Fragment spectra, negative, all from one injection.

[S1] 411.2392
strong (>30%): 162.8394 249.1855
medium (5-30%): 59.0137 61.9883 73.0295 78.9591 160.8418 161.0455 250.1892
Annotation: By mass alone: 73.0295 C3H5O2-, 59.0137 C2H3O2-. No confident formula. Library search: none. Collision energy 27.5.

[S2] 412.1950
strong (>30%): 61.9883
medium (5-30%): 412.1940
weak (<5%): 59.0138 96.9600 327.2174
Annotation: Formula candidates: C24H30NO3S- (score 0.46, explains 80%). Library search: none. Collision energy 27.5.

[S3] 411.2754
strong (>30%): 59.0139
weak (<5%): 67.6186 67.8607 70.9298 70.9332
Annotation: Likely formula C23H40O6 ([M-H]-, ion C23H39O6-). (p = 0.87). Collision energy 27.5.
Annotated peaks: 59.0139 C2H3O2-

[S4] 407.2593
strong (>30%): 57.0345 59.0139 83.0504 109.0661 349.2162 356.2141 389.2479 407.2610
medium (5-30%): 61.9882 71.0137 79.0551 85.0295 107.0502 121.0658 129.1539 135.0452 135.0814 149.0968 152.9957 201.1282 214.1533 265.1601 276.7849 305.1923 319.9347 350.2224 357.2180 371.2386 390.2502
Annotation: Likely formula C27H36O3 ([M-H]-, ion C27H35O3-). (p = 0.90). Collision energy 27.5.
Annotated peaks: 57.0345 C3H5O-; 59.0139 C2H3O2-; 71.0137 C3H3O2-; 79.0551 C6H7-; 83.0504 C5H7O-; 85.0295 C4H5O2-; 107.0502 C7H7O-; 109.0661 C7H9O-; 121.0658 C8H9O-; 135.0452 C8H7O2-; 135.0814 C9H11O-; 149.0968 C10H13O-; 201.1282 C14H17O-; 265.1601 C19H21O-; 305.1923 C22H25O-; 371.2386 C27H31O-; 407.2610 C27H35O3- precursor

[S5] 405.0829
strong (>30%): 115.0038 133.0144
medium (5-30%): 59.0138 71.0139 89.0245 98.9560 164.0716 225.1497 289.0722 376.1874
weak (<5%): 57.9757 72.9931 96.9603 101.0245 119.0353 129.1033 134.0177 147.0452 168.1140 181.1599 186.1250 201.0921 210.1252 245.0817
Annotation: Likely formula C19H18O10 ([M-H]-, ion C19H17O10-). (p = 0.82). Collision energy 27.5.
Candidates for C19H18O10 [M-H]-, with the chance of each: O=C(O)CC(OC1Cc2c(O)cc(O)cc2OC1c1ccc(O)c(O)c1)C(=O)O: 15%; none of these: 85%
Annotated peaks: 59.0138 C2H3O2-; 71.0139 C3H3O2-; 89.0245 C3H5O3-; 115.0038 C4H3O4-; 133.0144 C4H5O5-; 201.0921 C13H13O2-; 289.0722 C15H13O6-

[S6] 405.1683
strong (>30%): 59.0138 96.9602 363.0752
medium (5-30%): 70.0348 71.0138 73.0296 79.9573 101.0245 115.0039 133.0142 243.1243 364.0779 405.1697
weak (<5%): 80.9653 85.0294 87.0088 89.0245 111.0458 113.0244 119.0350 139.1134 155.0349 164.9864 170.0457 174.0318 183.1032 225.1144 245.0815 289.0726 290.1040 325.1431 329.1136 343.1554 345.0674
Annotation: By mass alone: 115.0039 C4H3O4-, 101.0245 C4H5O3-, 73.0296 C3H5O2-, 71.0138 C3H3O2-, 59.0138 C2H3O2-. No confident formula. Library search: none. Collision energy 27.5.

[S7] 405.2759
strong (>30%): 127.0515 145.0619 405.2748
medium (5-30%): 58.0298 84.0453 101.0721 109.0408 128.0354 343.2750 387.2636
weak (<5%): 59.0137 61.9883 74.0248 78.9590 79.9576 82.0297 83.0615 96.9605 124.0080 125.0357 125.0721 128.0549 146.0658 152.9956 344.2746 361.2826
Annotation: Probably FA 18:3 amide of glutamine, C23H38N2O4, as [M-H]-. (p = 0.70). Collision energy 27.5.
Annotated peaks: 58.0298 C2H4NO-; 59.0137 C2H3O2-; 83.0615 C4H7N2-; 84.0453 C4H6NO-; 101.0721 C4H9N2O-; 109.0408 C5H5N2O-; 125.0357 C5H5N2O2-; 125.0721 C6H9N2O-; 127.0515 C5H7N2O2-; 128.0354 C5H6NO3-; 145.0619 C5H9N2O3-; 405.2748 C23H37N2O4- precursor

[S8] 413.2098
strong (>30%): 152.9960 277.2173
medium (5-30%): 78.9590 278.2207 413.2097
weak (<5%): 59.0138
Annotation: Formula candidates: C21H34O6P- (score 0.70, explains 81%). The first would be C21H35O6P as [M-H]-. Assuming C21H34O6P-: assigned ions: 277.2173 C18H29O2-, 152.9960 C3H6O5P-, 78.9590 O3P-. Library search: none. Collision energy 27.5.

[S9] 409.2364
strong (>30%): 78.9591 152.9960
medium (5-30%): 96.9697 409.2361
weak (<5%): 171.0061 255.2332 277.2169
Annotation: Probably LPA 16:0, C19H39O7P, as [M-H]-. (p = 0.84). Collision energy 27.5.
Annotated peaks: 78.9591 O3P-; 96.9697 H2O4P-; 152.9960 C3H6O5P-; 409.2361 C19H38O7P- precursor

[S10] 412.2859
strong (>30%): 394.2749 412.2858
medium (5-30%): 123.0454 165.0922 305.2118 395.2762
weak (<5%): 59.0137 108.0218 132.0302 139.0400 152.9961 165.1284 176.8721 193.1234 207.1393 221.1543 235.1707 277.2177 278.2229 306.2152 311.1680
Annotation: Likely formula C26H39NO3 ([M-H]-, ion C26H38NO3-). Collision energy 27.5.

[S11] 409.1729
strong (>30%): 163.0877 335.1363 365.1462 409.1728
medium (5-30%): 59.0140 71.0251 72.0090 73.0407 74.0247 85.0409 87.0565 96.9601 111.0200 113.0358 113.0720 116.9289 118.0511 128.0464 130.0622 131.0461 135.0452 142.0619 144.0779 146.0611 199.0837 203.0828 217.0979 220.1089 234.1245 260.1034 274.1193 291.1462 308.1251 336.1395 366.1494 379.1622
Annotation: Best ion formula, uncertain: C18H25N4O7-. (p = 0.80). Collision energy 27.5.
Annotated peaks: 59.0140 C2H3O2-; 71.0251 C2H3N2O-; 72.0090 C2H2NO2-; 73.0407 C2H5N2O-; 74.0247 C2H4NO2-; 85.0409 C3H5N2O-; 87.0565 C3H7N2O-; 111.0200 C4H3N2O2-; 113.0358 C4H5N2O2-; 113.0720 C5H9N2O-; 118.0511 C4H8NO3-; 128.0464 C4H6N3O2-; 130.0622 C4H8N3O2-; 131.0461 C4H7N2O3-; 135.0452 C8H7O2-; 142.0619 C5H8N3O2-; 144.0779 C5H10N3O2-; 146.0611 C9H8NO-; 163.0877 C9H11N2O-; 203.0828 C11H11N2O2-; 217.0979 C12H13N2O2-; 220.1089 C11H14N3O2-; 234.1245 C12H16N3O2-; 308.1251 C14H18N3O5-; 335.1363 C15H19N4O5-; 379.1622 C17H23N4O6-; 409.1728 C18H25N4O7- precursor

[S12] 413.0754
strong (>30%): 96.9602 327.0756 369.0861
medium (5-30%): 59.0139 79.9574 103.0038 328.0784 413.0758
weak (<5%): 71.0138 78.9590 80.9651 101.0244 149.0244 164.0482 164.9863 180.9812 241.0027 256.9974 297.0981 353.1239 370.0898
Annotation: Precursor loses CO2 to 369.0861, C3H2O3 to 327.0756. By mass alone: 103.0038 C3H3O4-, 59.0139 C2H3O2-. Formula candidates: C14H21O12S- (score 0.12, explains 85%). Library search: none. Collision energy 27.5.

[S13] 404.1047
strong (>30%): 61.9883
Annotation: Best ion formula, uncertain: C12H22NO14-. (p = 0.54). Collision energy 27.5.

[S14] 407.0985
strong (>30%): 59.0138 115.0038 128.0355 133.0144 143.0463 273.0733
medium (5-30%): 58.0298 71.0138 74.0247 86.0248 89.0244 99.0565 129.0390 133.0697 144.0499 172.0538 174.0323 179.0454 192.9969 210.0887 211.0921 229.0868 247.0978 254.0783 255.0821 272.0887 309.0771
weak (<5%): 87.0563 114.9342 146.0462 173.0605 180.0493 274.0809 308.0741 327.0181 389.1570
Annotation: By mass alone: 143.0463 C5H7N2O3-, 128.0355 C5H6NO3-, 115.0038 C4H3O4-, 99.0565 C4H7N2O-, 89.0244 C3H5O3-, 86.0248 C3H4NO2-, 74.0247 C2H4NO2-, 71.0138 C3H3O2-, 59.0138 C2H3O2-, 58.0298 C2H4NO-. Commonly read as 74.0247 (glycinate), though other structures fit. No confident formula. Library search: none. Collision energy 27.5.

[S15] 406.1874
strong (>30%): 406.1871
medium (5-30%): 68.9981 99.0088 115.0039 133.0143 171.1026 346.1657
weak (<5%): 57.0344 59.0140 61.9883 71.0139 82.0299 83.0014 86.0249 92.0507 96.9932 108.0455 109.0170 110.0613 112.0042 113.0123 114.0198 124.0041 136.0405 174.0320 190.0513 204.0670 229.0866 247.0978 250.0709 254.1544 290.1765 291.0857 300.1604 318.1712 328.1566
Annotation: Best ion formula, uncertain: C21H28NO7-. (p = 0.83). Collision energy 27.5.
Annotated peaks: 57.0344 C3H5O-; 59.0140 C2H3O2-; 68.9981 C3HO2-; 71.0139 C3H3O2-; 82.0299 C4H4NO-; 83.0014 C3HNO2-•; 86.0249 C3H4NO2-; 92.0507 C6H6N-; 96.9932 C4HO3-; 99.0088 C4H3O3-; 108.0455 C6H6NO-; 109.0170 C5H3NO2-•; 110.0613 C6H8NO-; 112.0042 C4H2NO3-; 113.0123 C4H3NO3-•; 114.0198 C4H4NO3-; 115.0039 C4H3O4-; 133.0143 C4H5O5-; 136.0405 C7H6NO2-; 171.1026 C9H15O3-; 190.0513 C10H8NO3-; 204.0670 C11H10NO3-; 229.0866 C14H13O3-; 247.0978 C14H15O4-; 290.1765 C17H24NO3-; 300.1604 C18H22NO3-; 318.1712 C18H24NO4-; 328.1566 C19H22NO4-; 406.1871 C21H28NO7- precursor

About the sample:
Source given for the study: Raphanus sativus
MS platform: Q Exactive
Study: Reference metabolome of Raphanus sativus, several tissues, redundant spectra removed
